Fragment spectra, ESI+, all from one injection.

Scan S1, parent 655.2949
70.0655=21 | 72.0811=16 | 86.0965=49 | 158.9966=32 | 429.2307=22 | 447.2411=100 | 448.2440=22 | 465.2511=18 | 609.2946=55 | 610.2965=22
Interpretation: Fragments with one fitting formula: 86.0965 C5H12N+, 72.0811 C4H10N+, 70.0655 C4H8N+. Commonly read as 86.0965 (leucine or isoleucine immonium), 70.0655 (proline immonium), though other structures fit. Elutes at 3.6 min.

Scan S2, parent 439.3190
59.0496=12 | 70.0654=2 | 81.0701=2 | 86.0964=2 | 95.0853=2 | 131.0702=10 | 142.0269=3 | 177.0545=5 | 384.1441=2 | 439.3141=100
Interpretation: Fragments with one fitting formula: 95.0853 C7H11+, 86.0964 C5H12N+, 81.0701 C6H9+, 70.0654 C4H8N+, 59.0496 C3H7O+. Commonly read as 70.0654 (proline immonium), though other structures fit. Elutes at 3.6 min.

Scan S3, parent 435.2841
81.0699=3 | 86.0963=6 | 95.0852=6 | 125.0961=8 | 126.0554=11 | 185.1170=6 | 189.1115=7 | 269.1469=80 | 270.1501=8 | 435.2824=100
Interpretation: Ion formula probably C22H40N2NaO5+. This ion alone may not settle the call. (p = 0.67). Elutes at 3.6 min.
Annotated peaks: 81.0699: C6H9+; 86.0963: C5H12N+; 95.0852: C7H11+; 125.0961: C8H13O+; 126.0554: C6H8NO2+; 185.1170: C10H17O3+; 189.1115: C9H17O4+; 269.1469: C11H22N2NaO4+; 435.2824: C22H40N2NaO5+ (precursor)

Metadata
Source: Mus musculus
Instrument: Q Exactive
Sample: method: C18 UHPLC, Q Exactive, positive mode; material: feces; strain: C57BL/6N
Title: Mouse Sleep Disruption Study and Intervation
